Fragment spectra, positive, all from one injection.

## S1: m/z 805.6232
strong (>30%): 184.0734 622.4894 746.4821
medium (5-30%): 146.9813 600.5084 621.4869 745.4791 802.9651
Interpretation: Tentative composition C47H86N2O6P+. This scan alone may not settle the call. Retention 367 s.

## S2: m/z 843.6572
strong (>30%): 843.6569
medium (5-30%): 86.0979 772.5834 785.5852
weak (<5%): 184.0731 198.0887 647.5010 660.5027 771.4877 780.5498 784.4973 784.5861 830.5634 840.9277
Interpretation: Precursor loses C3H9N to 784.5861. Tentative composition C45H93N2NaO8P+. This spectrum alone may not be enough to confirm it. Retention 390 s.

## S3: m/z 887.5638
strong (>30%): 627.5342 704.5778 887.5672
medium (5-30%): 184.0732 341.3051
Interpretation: Fragment formulas: 627.5342 C41H71O4+, 341.3051 C21H41O3+. A weak lead: PI 38:4, C47H83O13P, [M+H]+. Retention 355 s.

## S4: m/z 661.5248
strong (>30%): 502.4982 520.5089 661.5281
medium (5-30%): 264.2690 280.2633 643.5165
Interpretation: Precursor loses H2O to 643.5165, C2H8NO4P to 520.5089. Main product ions: 643.5165 C36H72N2O5P+, 520.5089 C34H66NO2+, 502.4982 C34H64NO+. Probably PE-Cer 34:1;O2, C36H73N2O6P, as [M+H]+. Retention 359 s.

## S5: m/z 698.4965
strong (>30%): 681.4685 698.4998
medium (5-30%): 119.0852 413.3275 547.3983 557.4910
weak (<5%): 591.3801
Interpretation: Precursor loses NH3 to 681.4685. Assigned ions: 681.4685 C42H65O7+, 557.4910 C37H65O3+, 547.3983 C33H55O6+, 119.0852 C9H11+. Tentative composition C42H68NO7+. Retention 370 s.
Ranked candidates for C42H64O7 [M+NH4]+: CCCCCCCCCCCCCCCCCC(=O)OCC(O)C1OC(c2ccc(C)c(C)c2)OC2COC(c3ccc(C)c(C)c3)OC21: 0.14; not listed: 0.86

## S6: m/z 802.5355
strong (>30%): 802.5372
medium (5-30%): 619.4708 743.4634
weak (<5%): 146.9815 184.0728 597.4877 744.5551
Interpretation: Precursor loses C3H9N to 743.4634. Main product ions: 743.4634 C41H69NaO8P+, 146.9815 C2H5NaO4P+. Probably PC 36:5, C44H78NO8P, as [M+Na]+. Retention 361 s.

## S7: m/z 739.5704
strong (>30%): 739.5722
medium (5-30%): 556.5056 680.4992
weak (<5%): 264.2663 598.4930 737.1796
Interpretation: Precursor loses C3H9N to 680.4992. Ion C40H81N2NaO6P+, likely [M+Na]+ of C40H81N2O6P; structure open. Retention 371 s.

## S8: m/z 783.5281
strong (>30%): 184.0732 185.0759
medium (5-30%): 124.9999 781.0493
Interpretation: Fragment formulas: 184.0732 C5H15NO4P+, 124.9999 C2H6O4P+. Probably PC 34:6;O, C42H72NO9P, as [M+NH4]+. Retention 361 s.

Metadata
Organism: Homo sapiens
Preparation in this study: Serum lipid extraction.
Material: serum
Method: LC-QTOF positive mode
Clinical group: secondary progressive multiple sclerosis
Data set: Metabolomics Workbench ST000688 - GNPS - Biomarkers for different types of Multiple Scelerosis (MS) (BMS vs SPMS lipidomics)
